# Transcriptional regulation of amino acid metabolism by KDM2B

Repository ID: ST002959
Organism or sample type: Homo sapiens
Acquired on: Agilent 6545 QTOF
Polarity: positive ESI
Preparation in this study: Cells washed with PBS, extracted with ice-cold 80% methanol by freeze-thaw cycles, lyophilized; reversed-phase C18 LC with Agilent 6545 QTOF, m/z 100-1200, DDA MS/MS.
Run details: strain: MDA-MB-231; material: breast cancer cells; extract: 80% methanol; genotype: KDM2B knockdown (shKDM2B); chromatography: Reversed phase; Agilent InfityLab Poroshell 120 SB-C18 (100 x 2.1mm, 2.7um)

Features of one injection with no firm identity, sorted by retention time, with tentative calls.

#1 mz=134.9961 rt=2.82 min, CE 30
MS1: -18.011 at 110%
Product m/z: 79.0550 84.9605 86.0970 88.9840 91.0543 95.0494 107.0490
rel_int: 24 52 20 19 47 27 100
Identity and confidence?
No confident formula. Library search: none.

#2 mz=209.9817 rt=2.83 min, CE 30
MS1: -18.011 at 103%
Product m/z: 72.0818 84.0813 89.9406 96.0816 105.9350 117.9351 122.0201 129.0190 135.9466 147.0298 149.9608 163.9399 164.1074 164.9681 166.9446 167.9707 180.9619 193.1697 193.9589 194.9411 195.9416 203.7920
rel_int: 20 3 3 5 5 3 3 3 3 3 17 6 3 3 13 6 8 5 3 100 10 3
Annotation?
Reads as inorganic or metal-containing ion. Confidence 0.80.

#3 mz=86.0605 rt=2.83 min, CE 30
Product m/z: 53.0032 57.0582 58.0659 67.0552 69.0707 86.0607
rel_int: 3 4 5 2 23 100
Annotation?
Neutral losses: CO to 58.0659. Small ions: 58.0659 C3H8N+. No confident formula. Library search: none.

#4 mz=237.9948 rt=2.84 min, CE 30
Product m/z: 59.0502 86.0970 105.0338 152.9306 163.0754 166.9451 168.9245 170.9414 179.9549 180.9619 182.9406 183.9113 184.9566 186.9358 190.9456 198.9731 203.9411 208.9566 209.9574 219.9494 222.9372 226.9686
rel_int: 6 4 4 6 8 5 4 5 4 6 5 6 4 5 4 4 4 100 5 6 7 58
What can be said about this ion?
Reads as inorganic or metal-containing ion. Confidence 0.80.

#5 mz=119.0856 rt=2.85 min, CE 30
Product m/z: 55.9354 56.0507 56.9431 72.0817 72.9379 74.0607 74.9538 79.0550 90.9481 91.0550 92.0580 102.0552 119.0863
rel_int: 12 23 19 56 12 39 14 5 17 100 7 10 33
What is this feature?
Composition C9H11+; not identified further. May be an in-source fragment. Some main peaks are unassigned, so the spectrum may be mixed.

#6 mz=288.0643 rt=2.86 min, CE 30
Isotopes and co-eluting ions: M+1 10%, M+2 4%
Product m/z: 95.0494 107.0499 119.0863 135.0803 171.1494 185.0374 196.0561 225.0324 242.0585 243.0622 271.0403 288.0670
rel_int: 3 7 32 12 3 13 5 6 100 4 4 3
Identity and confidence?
Small ions: 119.0863 C9H11+, 107.0499 C7H7O+. No confident formula. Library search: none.

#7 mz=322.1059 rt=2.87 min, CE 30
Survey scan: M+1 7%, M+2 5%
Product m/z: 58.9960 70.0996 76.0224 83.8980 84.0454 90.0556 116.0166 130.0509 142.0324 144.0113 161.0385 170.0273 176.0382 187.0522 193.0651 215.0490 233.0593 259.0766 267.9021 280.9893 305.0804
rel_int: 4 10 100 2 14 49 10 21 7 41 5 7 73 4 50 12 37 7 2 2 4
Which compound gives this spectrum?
Tentatively COC(=O)CNC(=O)C(CS)NC(=O)CCC(N)C(=O)O or a related isomer (C11H19N3O6S, [M+H]+). Class: Carboxylic acids and derivatives. Confidence 0.63.
Fragment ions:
- 76.0224 C2H6NS+
- 84.0454 C4H6NO+
- 90.0556 C3H8NO2+
- 116.0166 C4H6NOS+
- 130.0509 C5H8NO3+
- 142.0324 C6H8NOS+
- 144.0113 C5H6NO2S+
- 161.0385 C5H9N2O2S+
- 170.0273 C7H8NO2S+
- 176.0382 C6H10NO3S+
- 193.0651 C6H13N2O3S+
- 215.0490 C8H11N2O3S+
- 233.0593 C8H13N2O4S+ loss of C3H7NO2
- 259.0766 C10H15N2O4S+ loss of CH5NO2
- 305.0804 C11H17N2O6S+ loss of NH3
Possible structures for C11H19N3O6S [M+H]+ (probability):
- COC(=O)CNC(=O)C(CS)NC(=O)CCC(N)C(=O)O 0.63
- something else 0.37

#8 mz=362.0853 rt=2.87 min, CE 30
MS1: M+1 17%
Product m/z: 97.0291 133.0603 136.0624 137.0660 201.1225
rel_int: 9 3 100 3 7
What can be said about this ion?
C11H17N5O7P+; most likely C11H16N5O7P as [M+H]+. No structure assigned. Confidence 0.99.
Fragment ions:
- 97.0291 C5H5O2+
- 136.0624 C5H6N5+
Possible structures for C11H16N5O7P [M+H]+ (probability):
- COP(=O)(O)OCC1OC(n2cnc3c(N)ncnc32)C(O)C1O 0.16
- something else 0.84

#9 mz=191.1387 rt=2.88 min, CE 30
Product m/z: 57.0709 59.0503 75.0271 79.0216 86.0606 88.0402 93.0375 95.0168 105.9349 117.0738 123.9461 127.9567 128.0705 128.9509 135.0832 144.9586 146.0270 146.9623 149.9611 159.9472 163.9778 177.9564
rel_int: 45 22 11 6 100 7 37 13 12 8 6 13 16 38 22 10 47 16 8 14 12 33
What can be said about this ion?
Tentative composition C8H19N2O3+. Some main peaks are unassigned, so the spectrum may be mixed.

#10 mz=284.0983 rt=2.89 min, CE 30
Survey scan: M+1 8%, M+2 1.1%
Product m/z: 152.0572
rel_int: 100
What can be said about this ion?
Tentatively Guanosine, Nc1nc2c(ncn2C2OC(CO)C(O)C2O)c(=O)[nH]1 or a related isomer (C10H13N5O5, [M+H]+). Confidence 0.51.
Fragment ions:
- 152.0572 C5H6N5O+
Possible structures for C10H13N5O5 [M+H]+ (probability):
- Guanosine, Nc1nc2c(ncn2C2OC(CO)C(O)C2O)c(=O)[nH]1 0.23
- Nc1c2ncn(C3OC(CO)C(O)C3O)c2nc[n+]1[O-] 0.05
- Crotonoside, Nc1nc(O)nc2c1ncn2C1OC(CO)C(O)C1O 0.03
- something else 0.69

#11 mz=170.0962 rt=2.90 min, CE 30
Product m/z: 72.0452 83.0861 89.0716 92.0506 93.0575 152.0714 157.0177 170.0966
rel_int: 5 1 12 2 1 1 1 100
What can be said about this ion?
Composition C12H12N+; not identified further.

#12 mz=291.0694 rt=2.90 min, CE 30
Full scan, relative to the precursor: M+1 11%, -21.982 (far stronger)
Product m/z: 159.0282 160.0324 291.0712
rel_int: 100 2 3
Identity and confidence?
[M+Na]+ of C10H12N4O5; best candidate, uncertain: Inosine, O=c1nc[nH]c2c1ncn2C1OC(CO)C(O)C1O. Confidence 0.62.
Fragment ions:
- 159.0282 C5H4N4NaO+
- 291.0712 C10H12N4NaO5+ precursor
Possible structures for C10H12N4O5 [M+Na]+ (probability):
- Inosine, O=c1nc[nH]c2c1ncn2C1OC(CO)C(O)C1O 0.62
- O=C1N=CN=C2C1C=NN2C1OC(CO)C(O)C1O 0.06
- something else 0.32

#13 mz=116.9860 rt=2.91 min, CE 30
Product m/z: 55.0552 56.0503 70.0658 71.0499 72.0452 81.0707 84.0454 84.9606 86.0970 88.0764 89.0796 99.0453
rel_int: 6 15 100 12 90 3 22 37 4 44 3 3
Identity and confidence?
Neutral losses: CH4O to 84.9606. No confident formula. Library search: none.

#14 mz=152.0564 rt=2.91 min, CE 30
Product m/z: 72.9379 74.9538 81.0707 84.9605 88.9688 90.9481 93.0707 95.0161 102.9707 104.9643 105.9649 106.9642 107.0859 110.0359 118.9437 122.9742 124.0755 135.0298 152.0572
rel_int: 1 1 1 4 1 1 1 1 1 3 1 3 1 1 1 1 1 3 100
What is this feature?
Composition C5H6N5O+; not identified further. May be an in-source fragment.

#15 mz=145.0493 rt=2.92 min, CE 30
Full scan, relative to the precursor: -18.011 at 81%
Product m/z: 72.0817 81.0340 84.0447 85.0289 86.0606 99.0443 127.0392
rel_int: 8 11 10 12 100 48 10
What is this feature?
Composition C6H9O4+; not identified further. May be an in-source fragment. Some main peaks are unassigned, so the spectrum may be mixed.

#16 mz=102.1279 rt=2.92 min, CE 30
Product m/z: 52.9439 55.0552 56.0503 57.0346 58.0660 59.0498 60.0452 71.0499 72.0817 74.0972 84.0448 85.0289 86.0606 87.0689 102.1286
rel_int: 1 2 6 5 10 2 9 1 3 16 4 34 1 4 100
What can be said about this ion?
C6H16N+; most likely C6H15N as [M+H]+. No structure assigned.

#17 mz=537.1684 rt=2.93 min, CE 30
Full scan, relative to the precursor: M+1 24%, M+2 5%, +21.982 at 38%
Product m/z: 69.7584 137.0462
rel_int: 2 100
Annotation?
Tentative composition C20H25N8O10+. Confidence 0.80.
Fragment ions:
- 137.0462 C5H5N4O+
Possible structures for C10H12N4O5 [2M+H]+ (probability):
- Inosine, O=c1nc[nH]c2c1ncn2C1OC(CO)C(O)C1O 0.30
- something else 0.70

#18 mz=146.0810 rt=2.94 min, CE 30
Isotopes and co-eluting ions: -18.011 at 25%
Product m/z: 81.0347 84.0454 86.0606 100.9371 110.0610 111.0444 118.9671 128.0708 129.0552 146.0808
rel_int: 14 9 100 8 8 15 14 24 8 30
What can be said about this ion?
C6H12NO3+; most likely C6H11NO3 as [M+H]+. No structure assigned. A better scan would help confirm this. Confidence 0.72.
Fragment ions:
- 81.0347 C5H5O+ loss of CH7NO2
- 84.0454 C4H6NO+ loss of C2H6O2
- 86.0606 C4H8NO+ loss of C2H4O2
- 110.0610 C6H8NO+ loss of 2 H2O
- 111.0444 C6H7O2+ loss of H2O + NH3
- 128.0708 C6H10NO2+ loss of H2O
- 129.0552 C6H9O3+ loss of NH3
- 146.0808 C6H12NO3+ precursor
Possible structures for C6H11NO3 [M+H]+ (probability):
- 4-acetamidobutanoate, CC(=O)NCCCC(=O)O 0.32
- N-(1-hydroxy-3-oxobutan-2-yl)acetamide, CC(=O)NC(CO)C(C)=O 0.03
- something else 0.65

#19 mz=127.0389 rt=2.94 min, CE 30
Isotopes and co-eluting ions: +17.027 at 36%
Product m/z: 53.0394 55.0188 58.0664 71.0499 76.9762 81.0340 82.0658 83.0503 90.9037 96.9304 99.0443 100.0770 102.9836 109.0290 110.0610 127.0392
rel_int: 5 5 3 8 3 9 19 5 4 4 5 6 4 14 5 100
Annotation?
Composition C6H7O3+; not identified further. Class: Pyrans. Confidence 1.00.
Fragment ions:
- 53.0394 C4H5+ loss of C2H2O3
- 55.0188 C3H3O+ loss of C3H4O2
- 71.0499 C4H7O+ loss of C2O2
- 81.0340 C5H5O+ loss of CH2O2
- 83.0503 C5H7O+ loss of CO2
- 99.0443 C5H7O2+ loss of CO
- 109.0290 C6H5O2+ loss of H2O
- 127.0392 C6H7O3+ precursor

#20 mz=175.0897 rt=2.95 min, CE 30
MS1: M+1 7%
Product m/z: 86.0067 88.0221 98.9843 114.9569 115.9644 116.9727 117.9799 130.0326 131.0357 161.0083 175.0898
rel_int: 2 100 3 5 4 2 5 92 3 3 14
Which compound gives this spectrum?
C7H15N2OS+; most likely C7H14N2OS as [M+H]+. No structure assigned. Confidence 0.89.
Fragment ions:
- 88.0221 C3H6NS+ loss of C4H9NO
- 130.0326 C5H8NOS+ loss of C2H7N
- 175.0898 C7H15N2OS+ precursor
Possible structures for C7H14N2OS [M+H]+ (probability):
- N,N-dimethylmorpholine-4-carbothioamide, CN(C)C(=S)N1CCOCC1 0.37
- something else 0.63

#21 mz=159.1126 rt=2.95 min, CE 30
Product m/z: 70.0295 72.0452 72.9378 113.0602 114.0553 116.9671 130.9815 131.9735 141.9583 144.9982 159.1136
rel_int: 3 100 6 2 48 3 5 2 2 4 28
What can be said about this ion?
Tentatively N,N-dimethylmorpholine-4-carboxamide, CN(C)C(=O)N1CCOCC1 or a related isomer (C7H14N2O2, [M+H]+). Confidence 0.51.
Fragment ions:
- 72.0452 C3H6NO+ loss of C4H9NO
- 114.0553 C5H8NO2+ loss of C2H7N
- 159.1136 C7H15N2O2+ precursor
Possible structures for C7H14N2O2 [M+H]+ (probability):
- N,N-dimethylmorpholine-4-carboxamide, CN(C)C(=O)N1CCOCC1 0.40
- something else 0.60

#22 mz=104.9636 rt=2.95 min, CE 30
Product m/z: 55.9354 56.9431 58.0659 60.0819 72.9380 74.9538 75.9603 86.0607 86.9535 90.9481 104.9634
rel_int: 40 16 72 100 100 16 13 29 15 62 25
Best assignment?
Reads as iron adduct ion (FeCH5O2+). Confidence 0.97.
